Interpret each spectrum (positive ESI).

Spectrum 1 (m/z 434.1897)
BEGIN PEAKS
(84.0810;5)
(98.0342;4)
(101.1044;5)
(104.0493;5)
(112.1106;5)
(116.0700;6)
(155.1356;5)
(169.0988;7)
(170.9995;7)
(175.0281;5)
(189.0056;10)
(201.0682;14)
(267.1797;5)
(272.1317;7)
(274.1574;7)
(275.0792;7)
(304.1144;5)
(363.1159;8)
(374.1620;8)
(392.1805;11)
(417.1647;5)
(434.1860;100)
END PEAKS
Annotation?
Tentative composition C25H28N3O2S+. This scan alone may not settle the call. Elutes at 0.6 min.

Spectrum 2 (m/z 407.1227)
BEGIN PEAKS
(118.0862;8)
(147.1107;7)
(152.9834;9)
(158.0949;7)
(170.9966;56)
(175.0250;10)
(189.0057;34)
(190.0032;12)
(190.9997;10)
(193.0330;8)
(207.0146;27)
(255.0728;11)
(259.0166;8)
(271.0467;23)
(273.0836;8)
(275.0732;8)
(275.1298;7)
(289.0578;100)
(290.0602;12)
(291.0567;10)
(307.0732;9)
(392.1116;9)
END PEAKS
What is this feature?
By mass alone: 118.0862 C5H12NO2+. Tentative formulas, best first: C14H23N4O8S+ (97% of fragment height). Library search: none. Elutes at 0.5 min.

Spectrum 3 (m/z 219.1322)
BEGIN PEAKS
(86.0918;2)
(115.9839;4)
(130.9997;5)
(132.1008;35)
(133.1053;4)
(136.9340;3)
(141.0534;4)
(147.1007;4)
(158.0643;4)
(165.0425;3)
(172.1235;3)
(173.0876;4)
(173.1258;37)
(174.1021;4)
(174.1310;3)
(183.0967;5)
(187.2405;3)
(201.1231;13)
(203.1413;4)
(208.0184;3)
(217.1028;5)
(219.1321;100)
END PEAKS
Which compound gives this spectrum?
Mass differences fit CH2O2 to 173.1258. Tentative composition C9H19N2O4+. This scan alone may not settle the call. Elutes at 0.8 min.

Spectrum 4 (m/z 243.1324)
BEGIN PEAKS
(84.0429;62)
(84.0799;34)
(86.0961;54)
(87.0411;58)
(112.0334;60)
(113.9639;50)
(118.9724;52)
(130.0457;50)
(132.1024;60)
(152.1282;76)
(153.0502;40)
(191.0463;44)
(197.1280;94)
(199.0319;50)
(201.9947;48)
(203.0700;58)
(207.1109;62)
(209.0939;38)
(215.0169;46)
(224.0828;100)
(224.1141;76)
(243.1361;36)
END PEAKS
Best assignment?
Mass differences fit 2 H2O to 207.1109. Tentative composition C11H19N2O4+. This scan alone may not settle the call. Elutes at 0.9 min.

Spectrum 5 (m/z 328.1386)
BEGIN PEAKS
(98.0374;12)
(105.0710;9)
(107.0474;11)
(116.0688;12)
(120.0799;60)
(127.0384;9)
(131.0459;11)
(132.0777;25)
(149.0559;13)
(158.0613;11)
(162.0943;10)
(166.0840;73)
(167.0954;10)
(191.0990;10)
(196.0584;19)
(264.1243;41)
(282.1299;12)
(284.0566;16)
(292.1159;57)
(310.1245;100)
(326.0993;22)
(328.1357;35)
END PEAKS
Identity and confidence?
Mass differences fit 2 H2O to 292.1159. The ion is C15H22NO7+. This scan alone may not settle the call. Elutes at 0.7 min.

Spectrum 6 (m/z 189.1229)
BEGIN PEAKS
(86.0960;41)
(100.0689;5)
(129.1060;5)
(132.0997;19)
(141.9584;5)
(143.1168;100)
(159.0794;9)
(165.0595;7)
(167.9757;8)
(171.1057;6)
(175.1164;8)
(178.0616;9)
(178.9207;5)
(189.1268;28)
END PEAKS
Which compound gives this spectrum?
Mass differences fit CH2O2 to 143.1168. Likely Gly-Leu, CC(C)CC(NC(=O)CN)C(=O)O or a close isomer (C8H16N2O3, [M+H]+). Class: Carboxylic acids and derivatives. This scan alone may not settle the call. Elutes at 0.8 min.
Ranked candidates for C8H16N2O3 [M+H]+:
- Gly-Leu, CC(C)CC(NC(=O)CN)C(=O)O 0.76
- Gly-Ile, CCC(C)C(NC(=O)CN)C(=O)O 0.03
- none of these 0.21

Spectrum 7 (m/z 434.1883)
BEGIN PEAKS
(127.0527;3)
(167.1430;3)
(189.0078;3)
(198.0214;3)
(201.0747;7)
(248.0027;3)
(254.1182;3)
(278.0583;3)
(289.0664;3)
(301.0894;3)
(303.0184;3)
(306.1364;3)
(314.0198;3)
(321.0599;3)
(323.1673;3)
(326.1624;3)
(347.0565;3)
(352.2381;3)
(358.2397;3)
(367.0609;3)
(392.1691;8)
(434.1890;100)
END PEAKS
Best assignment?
Tentative composition C25H28N3O2S+. This scan alone may not settle the call. Elutes at 0.6 min.

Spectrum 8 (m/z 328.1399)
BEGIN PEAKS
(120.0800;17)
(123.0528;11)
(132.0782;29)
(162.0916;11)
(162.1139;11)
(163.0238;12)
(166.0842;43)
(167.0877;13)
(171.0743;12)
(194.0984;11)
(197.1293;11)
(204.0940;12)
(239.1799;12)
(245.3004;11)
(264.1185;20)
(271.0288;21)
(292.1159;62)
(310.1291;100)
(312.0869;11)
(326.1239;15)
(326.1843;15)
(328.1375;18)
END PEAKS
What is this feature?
Mass differences fit H2O to 310.1291. C15H22NO7+; most likely C15H21NO7 as [M+H]+. No structure assigned. Class: Carboxylic acids and derivatives. This scan alone may not settle the call. Elutes at 0.7 min.

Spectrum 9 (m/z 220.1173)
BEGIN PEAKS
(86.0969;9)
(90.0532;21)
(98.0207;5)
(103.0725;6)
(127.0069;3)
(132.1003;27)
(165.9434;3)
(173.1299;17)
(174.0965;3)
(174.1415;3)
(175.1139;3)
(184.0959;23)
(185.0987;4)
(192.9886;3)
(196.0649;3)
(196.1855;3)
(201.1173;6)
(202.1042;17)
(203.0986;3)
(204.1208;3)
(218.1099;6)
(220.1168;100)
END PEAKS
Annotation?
Mass differences fit 2 H2O to 184.0959. Main product ions: 184.0959 C9H14NO3+, 86.0969 C5H12N+. The ion is C9H18NO5+. Elutes at 0.9 min.

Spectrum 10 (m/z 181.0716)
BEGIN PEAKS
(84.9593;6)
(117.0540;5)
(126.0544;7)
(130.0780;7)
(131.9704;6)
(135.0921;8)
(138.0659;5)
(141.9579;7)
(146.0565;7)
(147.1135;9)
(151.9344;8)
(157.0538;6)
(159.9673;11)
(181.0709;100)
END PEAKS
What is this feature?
Mass differences fit HNCO to 138.0659. Tentative composition C7H9N4O2+. This scan alone may not settle the call. Elutes at 1.0 min.

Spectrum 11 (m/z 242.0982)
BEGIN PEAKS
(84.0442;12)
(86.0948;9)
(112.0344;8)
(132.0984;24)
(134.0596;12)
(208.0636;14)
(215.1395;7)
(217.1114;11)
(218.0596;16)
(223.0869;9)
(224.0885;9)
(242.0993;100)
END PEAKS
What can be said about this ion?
Mass differences fit H2O to 224.0885. The ion is C9H17NNaO5+. This ion alone may not settle the call. Elutes at 0.9 min.

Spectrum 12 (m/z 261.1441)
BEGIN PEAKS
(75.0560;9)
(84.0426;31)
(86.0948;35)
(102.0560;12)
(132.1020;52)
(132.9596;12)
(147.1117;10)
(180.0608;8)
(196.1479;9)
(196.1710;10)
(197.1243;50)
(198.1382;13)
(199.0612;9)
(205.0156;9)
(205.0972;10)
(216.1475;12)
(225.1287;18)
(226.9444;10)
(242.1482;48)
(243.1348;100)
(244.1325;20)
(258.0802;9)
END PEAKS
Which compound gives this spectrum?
Mass differences fit C5H7NO3 to 132.1020. The ion is C11H21N2O5+. This scan alone may not settle the call. Elutes at 0.9 min.

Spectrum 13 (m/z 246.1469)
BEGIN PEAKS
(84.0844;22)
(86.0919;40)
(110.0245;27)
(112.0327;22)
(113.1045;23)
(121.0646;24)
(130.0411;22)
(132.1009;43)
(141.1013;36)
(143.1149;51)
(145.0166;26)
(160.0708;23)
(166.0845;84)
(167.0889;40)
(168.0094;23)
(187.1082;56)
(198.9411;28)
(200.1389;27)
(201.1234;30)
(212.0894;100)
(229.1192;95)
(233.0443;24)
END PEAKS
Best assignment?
Mass differences fit NH3 to 229.1192. No formula scored well. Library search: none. Elutes at 0.8 min.

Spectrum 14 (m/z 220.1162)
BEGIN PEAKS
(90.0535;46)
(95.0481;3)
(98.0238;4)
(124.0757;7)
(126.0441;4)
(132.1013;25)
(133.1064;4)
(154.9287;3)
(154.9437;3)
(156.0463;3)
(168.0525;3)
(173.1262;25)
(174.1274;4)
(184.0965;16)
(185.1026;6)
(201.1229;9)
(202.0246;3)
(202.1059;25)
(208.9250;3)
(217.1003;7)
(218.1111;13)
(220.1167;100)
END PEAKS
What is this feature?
Mass differences fit H2O to 202.1059. The ion is C9H18NO5+. This scan alone may not settle the call. Elutes at 0.9 min.

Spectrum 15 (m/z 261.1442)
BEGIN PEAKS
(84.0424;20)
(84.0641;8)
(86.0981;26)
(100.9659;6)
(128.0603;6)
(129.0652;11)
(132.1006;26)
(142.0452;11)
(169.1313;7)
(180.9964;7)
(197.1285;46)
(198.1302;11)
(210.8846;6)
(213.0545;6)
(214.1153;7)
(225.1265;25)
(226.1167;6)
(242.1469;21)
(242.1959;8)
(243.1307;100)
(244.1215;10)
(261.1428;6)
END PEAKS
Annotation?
Mass differences fit CH2O2 + H2O to 197.1285, C5H7NO3 to 132.1006. The ion is C11H21N2O5+. This scan alone may not settle the call. Elutes at 0.9 min.

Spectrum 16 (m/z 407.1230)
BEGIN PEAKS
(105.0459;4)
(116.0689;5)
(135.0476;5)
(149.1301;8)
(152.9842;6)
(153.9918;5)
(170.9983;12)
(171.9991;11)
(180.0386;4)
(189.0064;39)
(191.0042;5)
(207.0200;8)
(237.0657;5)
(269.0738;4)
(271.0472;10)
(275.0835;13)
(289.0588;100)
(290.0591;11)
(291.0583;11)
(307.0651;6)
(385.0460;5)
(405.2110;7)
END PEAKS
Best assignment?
Tentative formulas, best first: C14H23N4O8S+ (83% of fragment height). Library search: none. Elutes at 0.6 min.

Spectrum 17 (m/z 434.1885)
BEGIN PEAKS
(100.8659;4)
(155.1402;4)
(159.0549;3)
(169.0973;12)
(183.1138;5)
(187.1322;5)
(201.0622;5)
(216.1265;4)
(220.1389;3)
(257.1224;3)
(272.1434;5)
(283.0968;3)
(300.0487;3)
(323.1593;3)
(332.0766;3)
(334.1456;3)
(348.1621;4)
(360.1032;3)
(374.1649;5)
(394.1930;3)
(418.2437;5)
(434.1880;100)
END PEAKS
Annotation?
Mass differences fit C2H4O2 to 374.1649. Tentative composition C25H28N3O2S+. This scan alone may not settle the call. Elutes at 0.6 min.

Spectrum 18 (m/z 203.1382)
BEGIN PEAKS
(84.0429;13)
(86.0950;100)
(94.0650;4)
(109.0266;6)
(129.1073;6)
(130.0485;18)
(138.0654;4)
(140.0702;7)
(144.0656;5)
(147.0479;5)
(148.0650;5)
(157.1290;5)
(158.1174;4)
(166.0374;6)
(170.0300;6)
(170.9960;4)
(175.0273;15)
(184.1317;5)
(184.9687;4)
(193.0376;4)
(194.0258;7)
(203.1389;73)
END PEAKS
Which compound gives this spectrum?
The ion is C9H19N2O3+. This scan alone may not settle the call. Elutes at 0.5 min.

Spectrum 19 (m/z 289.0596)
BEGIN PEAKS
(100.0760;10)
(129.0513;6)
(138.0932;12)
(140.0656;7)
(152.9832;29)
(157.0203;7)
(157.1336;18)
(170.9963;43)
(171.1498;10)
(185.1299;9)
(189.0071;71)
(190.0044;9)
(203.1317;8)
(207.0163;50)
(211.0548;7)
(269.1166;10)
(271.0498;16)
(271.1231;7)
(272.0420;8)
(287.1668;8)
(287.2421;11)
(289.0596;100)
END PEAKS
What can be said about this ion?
Mass differences fit H2O to 271.0498. By mass alone: 100.0760 C5H10NO+. No formula scored well. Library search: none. Elutes at 0.5 min.

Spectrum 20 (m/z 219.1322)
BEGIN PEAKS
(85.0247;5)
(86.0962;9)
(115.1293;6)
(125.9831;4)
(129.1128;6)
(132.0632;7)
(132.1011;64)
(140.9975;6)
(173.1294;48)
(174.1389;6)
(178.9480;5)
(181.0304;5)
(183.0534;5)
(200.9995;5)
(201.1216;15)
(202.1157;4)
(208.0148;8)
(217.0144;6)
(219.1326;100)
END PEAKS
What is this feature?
Mass differences fit H2O to 201.1216. The ion is C9H19N2O4+. This scan alone may not settle the call. Elutes at 0.7 min.

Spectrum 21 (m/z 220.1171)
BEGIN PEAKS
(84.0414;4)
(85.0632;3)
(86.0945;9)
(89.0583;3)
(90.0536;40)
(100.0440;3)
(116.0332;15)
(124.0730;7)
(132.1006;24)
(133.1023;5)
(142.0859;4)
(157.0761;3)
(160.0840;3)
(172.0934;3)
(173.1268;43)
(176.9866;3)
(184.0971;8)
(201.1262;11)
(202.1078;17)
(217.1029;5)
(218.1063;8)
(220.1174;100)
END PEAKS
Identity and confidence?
Peaks explained: 202.1078 C9H16NO4+, 132.1006 C6H14NO2+, 116.0332 C4H6NO3+. C9H18NO5+; most likely C9H17NO5 as [M+H]+. No structure assigned. Elutes at 0.8 min.

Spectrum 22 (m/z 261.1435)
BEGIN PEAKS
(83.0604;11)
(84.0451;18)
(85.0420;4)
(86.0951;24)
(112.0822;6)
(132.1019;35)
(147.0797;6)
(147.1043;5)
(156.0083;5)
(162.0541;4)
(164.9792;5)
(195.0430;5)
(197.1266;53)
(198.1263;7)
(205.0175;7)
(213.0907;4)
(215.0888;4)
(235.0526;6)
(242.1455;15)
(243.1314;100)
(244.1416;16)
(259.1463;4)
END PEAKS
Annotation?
Mass differences fit H2O to 243.1314, CH2O2 + H2O to 197.1266, C5H7NO3 to 132.1019. The ion is C11H21N2O5+. This scan alone may not settle the call. Elutes at 0.9 min.

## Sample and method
Organism: Homo sapiens
Instrument: maXis
Study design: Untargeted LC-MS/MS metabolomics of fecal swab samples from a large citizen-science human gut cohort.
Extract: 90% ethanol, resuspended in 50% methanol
Material: feces
Data set: AmericanGut3K dataset
